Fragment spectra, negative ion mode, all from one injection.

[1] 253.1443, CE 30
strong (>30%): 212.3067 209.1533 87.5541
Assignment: Ion formula C14H21O4-; adduct and structure open. This scan alone may not settle the call. The spectrum may be mixed. Eluted at 29.5 min.

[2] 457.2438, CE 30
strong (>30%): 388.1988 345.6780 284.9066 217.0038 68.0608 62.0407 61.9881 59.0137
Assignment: Ion formula probably C23H37O9-. This ion alone may not settle the call. Some main peaks are unassigned, so the spectrum may be mixed. The spectrum may be mixed. Eluted at 29.5 min.

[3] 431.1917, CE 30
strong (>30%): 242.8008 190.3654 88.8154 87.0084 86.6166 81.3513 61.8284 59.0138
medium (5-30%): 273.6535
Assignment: Ion formula C20H31O10-; adduct and structure open. Some main peaks are unassigned, so the spectrum may be mixed. The spectrum may be mixed. Eluted at 29.5 min.

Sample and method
Source: Caenorhabditis elegans
MS platform: Thermo Orbitrap ID-X Tribrid
Study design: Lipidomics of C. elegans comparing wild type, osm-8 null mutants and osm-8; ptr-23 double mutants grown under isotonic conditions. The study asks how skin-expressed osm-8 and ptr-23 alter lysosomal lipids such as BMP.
Medium: NGM plates with OP50, 51 mM NaCl
Genotype: osm-8(dr170) mutant
Material: whole worms (day 1 adults)
Method: negative mode lipidomics, C18
Time: day 1 adult
Data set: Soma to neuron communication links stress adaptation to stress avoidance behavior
